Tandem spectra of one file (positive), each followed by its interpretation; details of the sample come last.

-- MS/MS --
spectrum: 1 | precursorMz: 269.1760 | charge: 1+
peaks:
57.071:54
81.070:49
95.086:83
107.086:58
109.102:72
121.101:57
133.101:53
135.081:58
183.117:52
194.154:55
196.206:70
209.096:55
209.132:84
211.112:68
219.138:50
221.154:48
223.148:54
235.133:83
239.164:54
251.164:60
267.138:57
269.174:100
Likely formula C15H24O4 ([M+H]+, ion C15H25O4+). Confidence 0.94. Retention time: 9.1 min.
Peak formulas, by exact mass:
- m/z 269.174 C15H25O4+ precursor
- m/z 251.164 C15H23O3+
- m/z 239.164 C14H23O3+
- m/z 235.133 C14H19O3+
- m/z 221.154 C14H21O2+
- m/z 219.138 C14H19O2+
- m/z 183.117 C14H15+
- m/z 135.081 C9H11O+
- m/z 133.101 C10H13+
- m/z 109.102 C8H13+
- m/z 107.086 C8H11+
- m/z 95.086 C7H11+
- m/z 81.070 C6H9+
- m/z 57.071 C4H9+

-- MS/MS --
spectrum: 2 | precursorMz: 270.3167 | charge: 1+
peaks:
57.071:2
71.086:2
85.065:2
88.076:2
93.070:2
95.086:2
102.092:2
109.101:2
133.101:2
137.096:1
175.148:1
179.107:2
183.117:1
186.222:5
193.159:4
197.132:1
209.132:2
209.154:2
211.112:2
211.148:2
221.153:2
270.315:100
The ion is C18H40N+. Retention time: 9.3 min.

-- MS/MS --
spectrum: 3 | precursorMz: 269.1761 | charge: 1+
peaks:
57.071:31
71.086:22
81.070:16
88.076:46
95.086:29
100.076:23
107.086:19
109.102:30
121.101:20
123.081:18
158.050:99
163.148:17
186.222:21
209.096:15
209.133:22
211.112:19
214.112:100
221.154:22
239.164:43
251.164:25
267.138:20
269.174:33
Tentative composition C15H25O4+. Confidence 0.89. Retention time: 9.2 min.
Peak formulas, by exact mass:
- m/z 269.174 C15H25O4+ precursor
- m/z 251.164 C15H23O3+
- m/z 239.164 C14H23O3+
- m/z 221.154 C14H21O2+
- m/z 163.148 C12H19+
- m/z 123.081 C8H11O+
- m/z 109.102 C8H13+
- m/z 107.086 C8H11+
- m/z 95.086 C7H11+
- m/z 81.070 C6H9+
- m/z 71.086 C5H11+
- m/z 57.071 C4H9+
Candidates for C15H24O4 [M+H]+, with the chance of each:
- CC(=O)OC1CCC2(C)OC(=O)C(C)CCC2C1C, p=10%
- Deoxydihydro-artemisinin, CC1CCC2C(C)C(O)OC3OC4(C)CCC1C32O4, p=6%
- CC1CCC2C(C)(C)OC3OC4(C)CCC1C32OO4, p=6%
- other, p=78%

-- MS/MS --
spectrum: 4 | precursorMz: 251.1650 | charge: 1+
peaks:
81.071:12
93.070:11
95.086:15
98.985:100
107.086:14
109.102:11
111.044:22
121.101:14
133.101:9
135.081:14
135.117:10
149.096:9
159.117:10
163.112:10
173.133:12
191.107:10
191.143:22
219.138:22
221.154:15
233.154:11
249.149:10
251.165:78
Likely formula C15H22O3 ([M+H]+, ion C15H23O3+). Confidence 0.87. Retention time: 9.1 min.
Peak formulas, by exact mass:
- m/z 251.165 C15H23O3+ precursor
- m/z 233.154 C15H21O2+
- m/z 221.154 C14H21O2+
- m/z 219.138 C14H19O2+
- m/z 191.143 C13H19O+
- m/z 191.107 C12H15O2+
- m/z 173.133 C13H17+
- m/z 163.112 C11H15O+
- m/z 159.117 C12H15+
- m/z 149.096 C10H13O+
- m/z 135.117 C10H15+
- m/z 135.081 C9H11O+
- m/z 133.101 C10H13+
- m/z 111.044 C6H7O2+
- m/z 109.102 C8H13+
- m/z 107.086 C8H11+
- m/z 95.086 C7H11+
- m/z 93.070 C7H9+
- m/z 81.071 C6H9+

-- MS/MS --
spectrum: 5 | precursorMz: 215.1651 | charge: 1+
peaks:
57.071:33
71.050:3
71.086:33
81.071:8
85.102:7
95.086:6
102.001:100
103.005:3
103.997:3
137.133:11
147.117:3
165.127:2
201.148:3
Likely formula C12H22O3 ([M+H]+, ion C12H23O3+). Retention time: 9.3 min.

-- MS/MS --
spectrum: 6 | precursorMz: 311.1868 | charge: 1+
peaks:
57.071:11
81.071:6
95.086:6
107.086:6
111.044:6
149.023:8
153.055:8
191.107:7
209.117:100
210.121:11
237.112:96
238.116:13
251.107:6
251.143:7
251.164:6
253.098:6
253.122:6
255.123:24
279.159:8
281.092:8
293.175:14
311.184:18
Likely formula C17H26O5 ([M+H]+, ion C17H27O5+). Confidence 0.78. Retention time: 9.1 min.
Peak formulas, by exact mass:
- m/z 311.184 C17H27O5+ precursor
- m/z 293.175 C17H25O4+
- m/z 279.159 C16H23O4+
- m/z 255.123 C13H19O5+
- m/z 251.164 C15H23O3+
- m/z 237.112 C13H17O4+
- m/z 209.117 C12H17O3+
- m/z 191.107 C12H15O2+
- m/z 153.055 C8H9O3+
- m/z 149.023 C8H5O3+
- m/z 111.044 C6H7O2+
- m/z 107.086 C8H11+
- m/z 95.086 C7H11+
- m/z 81.071 C6H9+
- m/z 57.071 C4H9+

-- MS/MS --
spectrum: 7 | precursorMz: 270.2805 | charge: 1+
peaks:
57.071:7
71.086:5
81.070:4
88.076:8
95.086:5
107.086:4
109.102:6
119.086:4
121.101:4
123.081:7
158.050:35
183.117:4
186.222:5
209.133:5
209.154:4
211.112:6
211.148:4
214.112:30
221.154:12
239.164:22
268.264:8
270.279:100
Tentative composition C17H36NO+. Retention time: 9.2 min.

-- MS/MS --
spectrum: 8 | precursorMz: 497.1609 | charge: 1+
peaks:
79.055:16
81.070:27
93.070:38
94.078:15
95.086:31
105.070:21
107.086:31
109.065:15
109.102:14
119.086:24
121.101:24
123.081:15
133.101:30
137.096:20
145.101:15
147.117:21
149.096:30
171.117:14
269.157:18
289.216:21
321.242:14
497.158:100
Low-mass fragments fit 171.117 C13H15+, 147.117 C11H15+, 145.101 C11H13+, 133.101 C10H13+, 119.086 C9H11+, 109.102 C8H13+, 107.086 C8H11+, 105.070 C8H9+, 95.086 C7H11+, 93.070 C7H9+, 81.070 C6H9+, 79.055 C6H7+. Formula candidates: C22H29N2O9S+ (score 0.11, explains 96%). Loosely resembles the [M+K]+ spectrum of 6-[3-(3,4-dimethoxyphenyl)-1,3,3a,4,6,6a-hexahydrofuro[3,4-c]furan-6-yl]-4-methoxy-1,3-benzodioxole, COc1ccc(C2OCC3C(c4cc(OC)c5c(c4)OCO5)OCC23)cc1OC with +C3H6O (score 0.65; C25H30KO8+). Retention time: 9.1 min.

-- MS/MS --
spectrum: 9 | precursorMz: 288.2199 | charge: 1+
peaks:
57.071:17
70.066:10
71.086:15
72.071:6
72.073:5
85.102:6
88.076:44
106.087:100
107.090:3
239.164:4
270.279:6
Tentative composition C15H30NO4+. A better scan would help confirm this. Confidence 0.78. Retention time: 9.2 min.
Peak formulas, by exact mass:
- m/z 239.164 C14H23O3+
- m/z 85.102 C6H13+
- m/z 71.086 C5H11+
- m/z 57.071 C4H9+

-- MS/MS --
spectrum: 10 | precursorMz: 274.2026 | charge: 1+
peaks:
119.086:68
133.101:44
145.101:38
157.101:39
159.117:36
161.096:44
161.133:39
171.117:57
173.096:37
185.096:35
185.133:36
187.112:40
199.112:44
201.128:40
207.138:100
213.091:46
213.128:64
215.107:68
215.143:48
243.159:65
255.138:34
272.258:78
Tentative composition C14H28NO4+. Confidence 0.57. Retention time: 9.1 min.
Peak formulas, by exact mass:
- m/z 243.159 C13H23O4+
- m/z 207.138 C13H19O2+
- m/z 185.133 C14H17+
- m/z 171.117 C13H15+
- m/z 161.133 C12H17+
- m/z 161.096 C11H13O+
- m/z 159.117 C12H15+
- m/z 157.101 C12H13+
- m/z 145.101 C11H13+
- m/z 133.101 C10H13+
- m/z 119.086 C9H11+

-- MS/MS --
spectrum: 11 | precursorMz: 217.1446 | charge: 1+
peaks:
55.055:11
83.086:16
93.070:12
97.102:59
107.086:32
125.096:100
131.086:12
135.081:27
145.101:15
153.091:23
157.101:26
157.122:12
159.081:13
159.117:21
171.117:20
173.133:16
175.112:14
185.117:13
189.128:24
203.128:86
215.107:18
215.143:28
[M+H]+ of C11H20O4; a weak lead is 10-Methoxy-10-oxodecanoic acid, COC(=O)CCCCCCCCC(=O)O or something close to it. Confidence 0.54. Retention time: 9.1 min.
Peak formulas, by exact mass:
- m/z 203.128 C10H19O4+
- m/z 185.117 C10H17O3+
- m/z 157.122 C9H17O2+
- m/z 153.091 C9H13O2+
- m/z 145.101 C11H13+
- m/z 135.081 C9H11O+
- m/z 131.086 C10H11+
- m/z 125.096 C8H13O+
- m/z 107.086 C8H11+
- m/z 97.102 C7H13+
- m/z 93.070 C7H9+
- m/z 83.086 C6H11+
- m/z 55.055 C4H7+
Candidates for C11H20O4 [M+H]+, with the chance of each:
- Dimethyl azelate, COC(=O)CCCCCCCC(=O)OC, p=16%
- azelaic acid monoethyl ester, CCOC(=O)CCCCCCCC(=O)O, p=7%
- 10-Methoxy-10-oxodecanoic acid, COC(=O)CCCCCCCCC(=O)O, p=6%
- other, p=71%

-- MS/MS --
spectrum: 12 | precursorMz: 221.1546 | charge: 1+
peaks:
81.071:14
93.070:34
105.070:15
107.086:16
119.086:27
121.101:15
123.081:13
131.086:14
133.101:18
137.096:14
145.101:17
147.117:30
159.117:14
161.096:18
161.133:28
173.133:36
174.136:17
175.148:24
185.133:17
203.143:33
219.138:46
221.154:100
The ion is C14H21O2+. Confidence 1.00. Retention time: 9.4 min.
Peak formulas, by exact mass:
- m/z 221.154 C14H21O2+ precursor
- m/z 203.143 C14H19O+
- m/z 185.133 C14H17+
- m/z 175.148 C13H19+
- m/z 173.133 C13H17+
- m/z 161.133 C12H17+
- m/z 161.096 C11H13O+
- m/z 159.117 C12H15+
- m/z 147.117 C11H15+
- m/z 145.101 C11H13+
- m/z 137.096 C9H13O+
- m/z 133.101 C10H13+
- m/z 131.086 C10H11+
- m/z 123.081 C8H11O+
- m/z 119.086 C9H11+
- m/z 107.086 C8H11+
- m/z 105.070 C8H9+
- m/z 93.070 C7H9+
- m/z 81.071 C6H9+

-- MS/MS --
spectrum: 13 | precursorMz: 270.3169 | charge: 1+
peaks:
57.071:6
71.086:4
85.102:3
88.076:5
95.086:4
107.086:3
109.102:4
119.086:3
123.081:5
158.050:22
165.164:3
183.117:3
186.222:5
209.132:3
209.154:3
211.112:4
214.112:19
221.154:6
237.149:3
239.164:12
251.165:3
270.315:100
Tentative composition C18H40N+. Retention time: 9.2 min.

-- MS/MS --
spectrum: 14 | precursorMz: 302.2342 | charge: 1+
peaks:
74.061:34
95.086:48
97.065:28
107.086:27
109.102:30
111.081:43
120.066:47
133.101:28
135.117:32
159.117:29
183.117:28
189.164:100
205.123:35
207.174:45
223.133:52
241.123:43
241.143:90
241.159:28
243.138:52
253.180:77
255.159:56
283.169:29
Tentative composition C16H32NO4+. Confidence 0.72. Retention time: 9.2 min.
Peak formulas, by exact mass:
- m/z 253.180 C15H25O3+
- m/z 207.174 C14H23O+
- m/z 189.164 C14H21+
- m/z 159.117 C12H15+
- m/z 135.117 C10H15+
- m/z 133.101 C10H13+
- m/z 111.081 C7H11O+
- m/z 109.102 C8H13+
- m/z 107.086 C8H11+
- m/z 97.065 C6H9O+
- m/z 95.086 C7H11+

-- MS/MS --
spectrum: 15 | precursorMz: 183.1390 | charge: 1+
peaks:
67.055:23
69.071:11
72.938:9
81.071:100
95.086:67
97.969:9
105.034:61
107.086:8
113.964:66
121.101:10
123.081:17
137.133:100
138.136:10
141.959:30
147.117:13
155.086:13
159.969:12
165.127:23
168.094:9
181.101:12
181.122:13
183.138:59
Likely formula C11H18O2 ([M+H]+, ion C11H19O2+). Confidence 0.85. Retention time: 9.4 min.
Peak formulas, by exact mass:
- m/z 183.138 C11H19O2+ precursor
- m/z 165.127 C11H17O+
- m/z 147.117 C11H15+
- m/z 137.133 C10H17+
- m/z 123.081 C8H11O+
- m/z 107.086 C8H11+
- m/z 95.086 C7H11+
- m/z 81.071 C6H9+
- m/z 69.071 C5H9+
- m/z 67.055 C5H7+

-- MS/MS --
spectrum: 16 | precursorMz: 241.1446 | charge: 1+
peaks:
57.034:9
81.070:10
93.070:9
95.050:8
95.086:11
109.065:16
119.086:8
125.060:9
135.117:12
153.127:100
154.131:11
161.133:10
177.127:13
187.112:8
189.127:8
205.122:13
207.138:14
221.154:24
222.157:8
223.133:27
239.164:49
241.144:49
Likely formula C13H20O4 ([M+H]+, ion C13H21O4+). Confidence 0.86. Retention time: 9.2 min.
Peak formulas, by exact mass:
- m/z 241.144 C13H21O4+ precursor
- m/z 223.133 C13H19O3+
- m/z 205.122 C13H17O2+
- m/z 187.112 C13H15O+
- m/z 177.127 C12H17O+
- m/z 161.133 C12H17+
- m/z 153.127 C10H17O+
- m/z 135.117 C10H15+
- m/z 125.060 C7H9O2+
- m/z 119.086 C9H11+
- m/z 109.065 C7H9O+
- m/z 95.086 C7H11+
- m/z 95.050 C6H7O+
- m/z 93.070 C7H9+
- m/z 81.070 C6H9+
- m/z 57.034 C3H5O+

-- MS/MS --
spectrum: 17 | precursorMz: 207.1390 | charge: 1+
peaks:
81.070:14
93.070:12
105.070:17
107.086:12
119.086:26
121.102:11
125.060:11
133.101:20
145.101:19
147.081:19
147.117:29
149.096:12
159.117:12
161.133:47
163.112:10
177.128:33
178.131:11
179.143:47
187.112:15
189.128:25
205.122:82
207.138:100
The ion is C13H19O2+. Confidence 1.00. Retention time: 9.2 min.
Peak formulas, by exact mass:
- m/z 207.138 C13H19O2+ precursor
- m/z 189.128 C13H17O+
- m/z 179.143 C12H19O+
- m/z 177.128 C12H17O+
- m/z 163.112 C11H15O+
- m/z 161.133 C12H17+
- m/z 159.117 C12H15+
- m/z 149.096 C10H13O+
- m/z 147.117 C11H15+
- m/z 147.081 C10H11O+
- m/z 145.101 C11H13+
- m/z 133.101 C10H13+
- m/z 125.060 C7H9O2+
- m/z 119.086 C9H11+
- m/z 107.086 C8H11+
- m/z 105.070 C8H9+
- m/z 93.070 C7H9+
- m/z 81.070 C6H9+

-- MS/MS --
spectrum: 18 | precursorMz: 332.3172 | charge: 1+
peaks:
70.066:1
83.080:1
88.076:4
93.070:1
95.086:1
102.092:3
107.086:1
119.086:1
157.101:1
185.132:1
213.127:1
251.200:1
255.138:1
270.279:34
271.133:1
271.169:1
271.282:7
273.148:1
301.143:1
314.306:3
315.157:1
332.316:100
Likely formula C19H41NO3 ([M+H]+, ion C19H42NO3+). Confidence 0.79. Retention time: 9.3 min.
Peak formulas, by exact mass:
- m/z 332.316 C19H42NO3+ precursor
- m/z 314.306 C19H40NO2+
- m/z 270.279 C17H36NO+
- m/z 102.092 C5H12NO+
- m/z 88.076 C4H10NO+
- m/z 70.066 C4H8N+
Candidates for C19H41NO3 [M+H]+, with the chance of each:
- CCCCCCCCCCCCCN(CCO)CCOCCO (in silico), p=16%
- other, p=84%

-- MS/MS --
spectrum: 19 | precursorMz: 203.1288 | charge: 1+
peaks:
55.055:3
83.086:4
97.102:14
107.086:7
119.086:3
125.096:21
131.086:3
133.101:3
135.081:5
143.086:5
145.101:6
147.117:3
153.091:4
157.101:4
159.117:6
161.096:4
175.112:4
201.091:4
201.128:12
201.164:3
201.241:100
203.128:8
Tentative composition C10H19O4+. May be an in-source fragment. Some main peaks are unassigned, so the spectrum may be mixed. Retention time: 9.1 min.

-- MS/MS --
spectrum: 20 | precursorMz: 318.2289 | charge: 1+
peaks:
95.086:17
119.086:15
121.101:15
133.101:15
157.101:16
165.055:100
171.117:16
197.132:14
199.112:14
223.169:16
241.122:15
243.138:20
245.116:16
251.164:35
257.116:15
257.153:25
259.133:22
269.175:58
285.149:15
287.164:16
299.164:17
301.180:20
Tentative composition C16H32NO5+. Confidence 0.57. Retention time: 9.2 min.
Peak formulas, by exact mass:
- m/z 269.175 C15H25O4+
- m/z 251.164 C15H23O3+
- m/z 223.169 C14H23O2+
- m/z 171.117 C13H15+
- m/z 165.055 C9H9O3+
- m/z 157.101 C12H13+
- m/z 133.101 C10H13+
- m/z 119.086 C9H11+
- m/z 95.086 C7H11+

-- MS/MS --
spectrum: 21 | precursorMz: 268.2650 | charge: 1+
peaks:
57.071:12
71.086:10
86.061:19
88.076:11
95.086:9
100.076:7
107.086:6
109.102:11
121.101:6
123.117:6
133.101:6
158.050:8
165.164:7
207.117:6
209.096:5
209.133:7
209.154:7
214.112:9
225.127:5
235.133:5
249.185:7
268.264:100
Tentative composition C17H34NO+. Confidence 0.87. Retention time: 9.2 min.
Peak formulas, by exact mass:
- m/z 268.264 C17H34NO+ precursor
- m/z 165.164 C12H21+
- m/z 133.101 C10H13+
- m/z 123.117 C9H15+
- m/z 109.102 C8H13+
- m/z 107.086 C8H11+
- m/z 100.076 C5H10NO+
- m/z 95.086 C7H11+
- m/z 88.076 C4H10NO+
- m/z 86.061 C4H8NO+
- m/z 71.086 C5H11+
- m/z 57.071 C4H9+

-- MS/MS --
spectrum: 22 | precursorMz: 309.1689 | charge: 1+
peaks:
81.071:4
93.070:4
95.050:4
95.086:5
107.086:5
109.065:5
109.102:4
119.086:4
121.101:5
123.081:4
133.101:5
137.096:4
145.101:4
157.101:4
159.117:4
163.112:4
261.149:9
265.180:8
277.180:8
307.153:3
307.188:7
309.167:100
Likely formula C15H26O5 ([M+Na]+, ion C15H26NaO5+). Another ion of the same compound would help confirm this. Confidence 0.73. Retention time: 9.2 min.
Peak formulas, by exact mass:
- m/z 309.167 C15H26NaO5+ precursor
- m/z 163.112 C11H15O+
- m/z 159.117 C12H15+
- m/z 157.101 C12H13+
- m/z 145.101 C11H13+
- m/z 137.096 C9H13O+
- m/z 133.101 C10H13+
- m/z 123.081 C8H11O+
- m/z 119.086 C9H11+
- m/z 109.102 C8H13+
- m/z 109.065 C7H9O+
- m/z 107.086 C8H11+
- m/z 95.086 C7H11+
- m/z 95.050 C6H7O+
- m/z 93.070 C7H9+
- m/z 81.071 C6H9+

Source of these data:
Listed for the study as a whole: Synechococcus, environmental samples
MS platform: Q Exactive HF-X
Preparation in this study: Solid-phase extracted (PPL) marine DOM samples; LC-MS/MS on Q Exactive HF-X, positive ionisation, MS2 acquisition.
Run details: method: positive mode, MS2, Q Exactive HF-X
Project: DOM Interlab-LCMS 2021 - lab 18
Tags: DOM, Interlab LCMS
Accession: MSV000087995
